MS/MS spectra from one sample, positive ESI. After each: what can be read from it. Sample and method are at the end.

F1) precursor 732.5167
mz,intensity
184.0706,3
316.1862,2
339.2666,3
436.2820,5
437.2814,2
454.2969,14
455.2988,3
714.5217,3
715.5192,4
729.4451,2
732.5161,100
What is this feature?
Ion formula probably C39H75NO9P+. RT = 567 s

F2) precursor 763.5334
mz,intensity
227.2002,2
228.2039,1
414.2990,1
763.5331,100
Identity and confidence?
[M+Na]+ of C42H76O10; probably CCCCCCCCCCCC(=O)OCCOCCOCCOCCOCCOCCOCCOCCOc1ccc(CCCCCCCC)cc1 or a near isomer. This ion alone may not settle the call. RT = 568 s.
Peaks: 763.5331 C42H76NaO10+ (precursor) | 227.2002 C14H27O2+

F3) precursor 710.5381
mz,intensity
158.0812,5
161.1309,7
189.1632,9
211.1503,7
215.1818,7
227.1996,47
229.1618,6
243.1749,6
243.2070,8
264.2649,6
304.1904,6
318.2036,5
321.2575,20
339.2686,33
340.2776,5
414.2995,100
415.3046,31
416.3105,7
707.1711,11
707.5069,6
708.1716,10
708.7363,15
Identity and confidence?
[M+H]+ of C44H71NO6; a weak lead is CCC=CCC=CCC=CCCCCCCCC(=O)OC1CCC2(C)C(CCC3C2CC(O)C2(C)C(C(C)CCC(=O)NCC(=O)O)CCC32)C1 or something close to it. RT = 569 s.
Peaks: 414.2995 C26H40NO3+ | 339.2686 C24H35O+ | 321.2575 C24H33+ | 318.2036 C19H28NO3+ | 304.1904 C18H26NO3+ | 243.1749 C17H23O+ | 227.1996 C14H27O2+ | 189.1632 C14H21+ | 158.0812 C7H12NO3+
Ranked candidates for C44H71NO6 [M+H]+: CCC=CCC=CCC=CCCCCCCCC(=O)OC1CCC2(C)C(CCC3C2CC(O)C2(C)C(C(C)CCC(=O)NCC(=O)O)CCC32)C1, p=0.57 | something else, p=0.43

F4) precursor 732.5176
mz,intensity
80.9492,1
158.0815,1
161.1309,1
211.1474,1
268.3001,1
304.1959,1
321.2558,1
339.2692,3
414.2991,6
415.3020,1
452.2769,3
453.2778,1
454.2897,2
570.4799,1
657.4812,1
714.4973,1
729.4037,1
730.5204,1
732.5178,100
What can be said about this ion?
Likely formula C44H71NO6 ([M+Na]+, ion C44H71NNaO6+). This ion alone may not settle the call. RT = 572 s.
Peaks: 732.5178 C44H71NNaO6+ (precursor) | 657.4812 C42H66NaO4+ | 454.2897 C26H41NNaO4+ | 339.2692 C24H35O+ | 268.3001 C18H38N+ | 211.1474 C16H19+ | 158.0815 C7H12NO3+

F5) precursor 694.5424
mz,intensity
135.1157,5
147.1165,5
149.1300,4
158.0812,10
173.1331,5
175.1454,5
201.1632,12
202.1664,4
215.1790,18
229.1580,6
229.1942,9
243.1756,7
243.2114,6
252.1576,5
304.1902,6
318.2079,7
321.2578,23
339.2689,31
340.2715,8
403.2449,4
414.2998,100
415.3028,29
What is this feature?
[M+H-H2O]+ of C44H73NO6; a weak lead is CCCCCC=CCC=CCCCCCCCC(=O)OC1CCC2(C)C(CCC3C2CC(O)C2(C)C(C(C)CCC(=O)NCC(=O)O)CCC32)C1 or something close to it. RT = 576 s.
Peaks: 414.2998 C26H40NO3+ | 403.2449 C24H35O5+ | 339.2689 C24H35O+ | 321.2578 C24H33+ | 304.1902 C18H26NO3+ | 252.1576 C14H22NO3+ | 243.2114 C18H27+ | 229.1942 C17H25+ | 229.1580 C16H21O+ | 215.1790 C16H23+ | 201.1632 C15H21+ | 158.0812 C7H12NO3+ | 147.1165 C11H15+ | 135.1157 C10H15+
Ranked candidates for C44H73NO6 [M+H-H2O]+: CCCCCC=CCC=CCCCCCCCC(=O)OC1CCC2(C)C(CCC3C2CC(O)C2(C)C(C(C)CCC(=O)NCC(=O)O)CCC32)C1, p=0.57 | something else, p=0.43

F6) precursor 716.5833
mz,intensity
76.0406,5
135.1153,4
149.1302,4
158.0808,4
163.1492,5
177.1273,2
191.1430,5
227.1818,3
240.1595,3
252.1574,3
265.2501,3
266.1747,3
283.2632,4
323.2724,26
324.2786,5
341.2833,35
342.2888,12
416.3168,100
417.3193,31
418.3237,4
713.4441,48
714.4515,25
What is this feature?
Ion formula probably C44H78NO6+. RT = 578 s.
Peaks: 416.3168 C26H42NO3+ | 341.2833 C24H37O+ | 323.2724 C24H35+ | 191.1430 C13H19O+ | 158.0808 C7H12NO3+
Ranked candidates for C44H77NO6 [M+H]+: CCCCCCC(O)CCCCCCCCCCC(=O)OC1CCC2(C)C(CCC3C2CCC2(C)C(C(C)CCC(=O)NCC(=O)O)CCC32)C1 (in silico), p=0.18 | something else, p=0.82

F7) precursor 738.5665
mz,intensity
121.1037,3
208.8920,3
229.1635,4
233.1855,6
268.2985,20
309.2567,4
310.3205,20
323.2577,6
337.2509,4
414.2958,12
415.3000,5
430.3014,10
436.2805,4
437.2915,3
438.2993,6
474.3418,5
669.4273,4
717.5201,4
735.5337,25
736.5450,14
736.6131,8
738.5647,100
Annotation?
Likely formula C44H77NO6 ([M+Na]+, ion C44H77NNaO6+). This ion alone may not settle the call. RT = 579 s.
Peaks: 738.5647 C44H77NNaO6+ (precursor) | 438.2993 C26H41NNaO3+ | 437.2915 C26H40NNaO3+• | 436.2805 C26H39NNaO3+ | 430.3014 C25H43NaO4+• | 414.2958 C24H41NNaO3+ | 323.2577 C20H35O3+ | 309.2567 C23H33+ | 268.2985 C18H38N+ | 233.1855 C14H26NaO+

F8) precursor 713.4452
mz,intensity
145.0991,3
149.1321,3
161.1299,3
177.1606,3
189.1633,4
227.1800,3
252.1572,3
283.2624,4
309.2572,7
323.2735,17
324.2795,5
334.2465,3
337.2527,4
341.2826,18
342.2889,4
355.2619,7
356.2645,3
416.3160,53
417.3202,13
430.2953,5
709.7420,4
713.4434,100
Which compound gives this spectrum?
Ion formula probably C36H66NaO12+. This ion alone may not settle the call. RT = 580 s

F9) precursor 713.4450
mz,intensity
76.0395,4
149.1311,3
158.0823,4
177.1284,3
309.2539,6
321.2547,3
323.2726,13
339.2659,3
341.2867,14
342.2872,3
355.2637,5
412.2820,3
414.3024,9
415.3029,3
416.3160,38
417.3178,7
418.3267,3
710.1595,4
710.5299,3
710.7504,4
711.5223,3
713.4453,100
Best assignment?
Ion formula probably C36H66NaO12+. This ion alone may not settle the call. RT = 581 s

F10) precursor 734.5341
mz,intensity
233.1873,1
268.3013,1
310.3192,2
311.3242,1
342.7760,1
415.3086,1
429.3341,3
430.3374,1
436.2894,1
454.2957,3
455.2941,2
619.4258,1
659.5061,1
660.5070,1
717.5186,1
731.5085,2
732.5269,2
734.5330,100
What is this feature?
Ion formula probably C44H73NNaO6+. This scan alone may not settle the call. RT = 585 s

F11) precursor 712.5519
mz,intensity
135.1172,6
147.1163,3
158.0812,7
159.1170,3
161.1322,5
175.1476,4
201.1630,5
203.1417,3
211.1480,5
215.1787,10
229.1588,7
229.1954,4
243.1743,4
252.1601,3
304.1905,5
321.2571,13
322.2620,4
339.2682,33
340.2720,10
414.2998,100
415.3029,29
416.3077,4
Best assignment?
[M+H]+ of C44H73NO6; a weak lead is CCCCCC=CCC=CCCCCCCCC(=O)OC1CCC2(C)C(CCC3C2CC(O)C2(C)C(C(C)CCC(=O)NCC(=O)O)CCC32)C1 or something close to it. Class: Steroids and steroid derivatives. RT = 586 s.
Peaks: 414.2998 C26H40NO3+ | 339.2682 C24H35O+ | 321.2571 C24H33+ | 304.1905 C18H26NO3+ | 229.1588 C16H21O+ | 215.1787 C16H23+ | 211.1480 C16H19+ | 201.1630 C15H21+ | 161.1322 C12H17+ | 158.0812 C7H12NO3+ | 135.1172 C10H15+
Ranked candidates for C44H73NO6 [M+H]+: CCCCCC=CCC=CCCCCCCCC(=O)OC1CCC2(C)C(CCC3C2CC(O)C2(C)C(C(C)CCC(=O)NCC(=O)O)CCC32)C1, p=0.59 | something else, p=0.41

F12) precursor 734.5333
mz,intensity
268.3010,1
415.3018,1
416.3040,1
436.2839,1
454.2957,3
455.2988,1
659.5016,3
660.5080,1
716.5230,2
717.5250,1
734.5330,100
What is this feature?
Likely formula C44H73NO6 ([M+Na]+, ion C44H73NNaO6+). Class: Steroids and steroid derivatives. RT = 586 s.
Peaks: 734.5330 C44H73NNaO6+ (precursor) | 716.5230 C44H71NNaO5+ | 454.2957 C28H40NO4+ | 436.2839 C28H38NO3+ | 416.3040 C28H41NaO+•
Ranked candidates for C44H73NO6 [M+Na]+: CCCCCC=CCC=CCCCCCCCC(=O)OC1CCC2(C)C(CCC3C2CC(O)C2(C)C(C(C)CCC(=O)NCC(=O)O)CCC32)C1, p=0.48 | CCCCCC=CCC=CCCCCCCCC(=O)OC1CCC2(C)C(C1)CC(O)C1C2CCC2(C)C(C(C)CCC(=O)NCC(=O)O)CCC12 (in silico), p=0.07 | something else, p=0.45

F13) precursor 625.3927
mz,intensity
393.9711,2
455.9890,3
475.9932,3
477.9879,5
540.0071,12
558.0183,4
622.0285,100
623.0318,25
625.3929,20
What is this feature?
Ion formula probably C32H58NaO10+. This ion alone may not settle the call. Some main peaks are unassigned, so the spectrum may be mixed. RT = 587 s

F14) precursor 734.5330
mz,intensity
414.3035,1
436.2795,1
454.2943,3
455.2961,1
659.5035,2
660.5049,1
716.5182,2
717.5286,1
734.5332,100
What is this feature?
Likely formula C44H73NO6 ([M+Na]+, ion C44H73NNaO6+). RT = 588 s.
Peaks: 734.5332 C44H73NNaO6+ (precursor) | 717.5286 C44H72NNaO5+• | 716.5182 C44H71NNaO5+ | 659.5035 C44H67O4+ | 436.2795 C26H39NNaO3+
Ranked candidates for C44H73NO6 [M+Na]+: CCCCCC=CCC=CCCCCCCCC(=O)OC1CCC2(C)C(CCC3C2CC(O)C2(C)C(C(C)CCC(=O)NCC(=O)O)CCC32)C1, p=0.48 | CCCCCC=CCC=CCCCCCCCC(=O)OC1CCC2(C)C(C1)CC(O)C1C2CCC2(C)C(C(C)CCC(=O)NCC(=O)O)CCC12 (in silico), p=0.07 | something else, p=0.45

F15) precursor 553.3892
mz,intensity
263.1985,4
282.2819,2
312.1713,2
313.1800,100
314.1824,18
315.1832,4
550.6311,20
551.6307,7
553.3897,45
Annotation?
Ion formula probably C30H58NaO5S+. RT = 591 s.
Peaks: 553.3897 C30H58NaO5S+ (precursor) | 313.1800 C15H30NaO3S+
Ranked candidates for C30H58O5S [M+Na]+: Didodecyl 3,3'-sulphinylbispropionate, CCCCCCCCCCCCOC(=O)CC[S+]([O-])CCC(=O)OCCCCCCCCCCCC, p=0.37 | something else, p=0.63

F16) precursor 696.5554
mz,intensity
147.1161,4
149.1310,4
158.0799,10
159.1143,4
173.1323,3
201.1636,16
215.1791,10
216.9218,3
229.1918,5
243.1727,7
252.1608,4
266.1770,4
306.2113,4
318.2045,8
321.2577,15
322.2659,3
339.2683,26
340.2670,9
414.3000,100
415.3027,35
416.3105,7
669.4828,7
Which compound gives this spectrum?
Ion formula probably C44H74NO5+. RT = 599 s.
Peaks: 414.3000 C26H40NO3+ | 339.2683 C24H35O+ | 321.2577 C24H33+ | 318.2045 C19H28NO3+ | 243.1727 C17H23O+ | 215.1791 C16H23+ | 201.1636 C15H21+ | 158.0799 C7H12NO3+ | 149.1310 C11H17+

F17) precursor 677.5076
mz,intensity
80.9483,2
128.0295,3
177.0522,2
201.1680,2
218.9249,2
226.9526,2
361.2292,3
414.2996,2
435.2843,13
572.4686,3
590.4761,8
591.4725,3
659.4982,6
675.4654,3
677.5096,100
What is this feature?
[M+Na]+ of C37H70N2O7; a weak lead is CC(C)CCCCCCCCCCCC(=O)OC(CCCCCCCCCCCC(C)C)CC(=O)NCC(=O)NC(CO)C(=O)O or something close to it. RT = 601 s.
Peaks: 677.5096 C37H70N2NaO7+ (precursor) | 659.4982 C37H68N2NaO6+ | 572.4686 C36H62NO4+ | 435.2843 C22H40N2NaO5+ | 361.2292 C15H34N2NaO6+ | 177.0522 C8H10NaO3+
Ranked candidates for C37H70N2O7 [M+Na]+: CC(C)CCCCCCCCCCCC(=O)OC(CCCCCCCCCCCC(C)C)CC(=O)NCC(=O)NC(CO)C(=O)O, p=0.59 | something else, p=0.41

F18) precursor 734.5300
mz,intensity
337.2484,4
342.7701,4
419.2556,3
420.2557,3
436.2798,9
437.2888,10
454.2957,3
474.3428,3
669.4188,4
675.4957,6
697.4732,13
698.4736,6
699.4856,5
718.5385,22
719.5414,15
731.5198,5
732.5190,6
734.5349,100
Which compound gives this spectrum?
Ion formula probably C44H73NNaO6+. This ion alone may not settle the call. RT = 603 s

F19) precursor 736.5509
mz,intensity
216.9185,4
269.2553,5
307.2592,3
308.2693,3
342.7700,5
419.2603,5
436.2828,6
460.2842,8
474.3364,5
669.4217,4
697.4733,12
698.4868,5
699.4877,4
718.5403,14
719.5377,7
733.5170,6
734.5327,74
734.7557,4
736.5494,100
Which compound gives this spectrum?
Ion formula probably C44H75NNaO6+. This scan alone may not settle the call. RT = 605 s

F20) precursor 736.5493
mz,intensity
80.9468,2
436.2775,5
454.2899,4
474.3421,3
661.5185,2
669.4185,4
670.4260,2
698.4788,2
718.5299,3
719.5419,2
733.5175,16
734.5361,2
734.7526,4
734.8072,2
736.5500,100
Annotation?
Ion formula probably C44H75NNaO6+. This scan alone may not settle the call. RT = 609 s

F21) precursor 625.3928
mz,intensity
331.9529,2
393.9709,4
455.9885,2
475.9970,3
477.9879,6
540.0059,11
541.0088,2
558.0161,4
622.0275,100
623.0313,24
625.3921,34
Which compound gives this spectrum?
Ion formula probably C34H57O10+. This spectrum alone may not be enough to confirm it. Some main peaks are unassigned, so the spectrum may be mixed. RT = 610 s

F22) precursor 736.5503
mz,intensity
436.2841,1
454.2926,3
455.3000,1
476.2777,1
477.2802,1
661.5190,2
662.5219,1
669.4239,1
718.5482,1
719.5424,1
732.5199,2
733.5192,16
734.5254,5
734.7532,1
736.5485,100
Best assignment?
Likely formula C44H75NO6 ([M+Na]+, ion C44H75NNaO6+). RT = 611 s

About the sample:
Sample origin: Homo sapiens
Acquired on: maXis
Preparation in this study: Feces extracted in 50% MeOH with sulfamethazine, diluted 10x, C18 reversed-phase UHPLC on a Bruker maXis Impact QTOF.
Extract: 50% methanol
Material: feces
Clinical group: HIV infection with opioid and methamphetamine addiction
Method: C18 RP-UHPLC, Bruker maXis Impact
Treatment: with buffer
Study: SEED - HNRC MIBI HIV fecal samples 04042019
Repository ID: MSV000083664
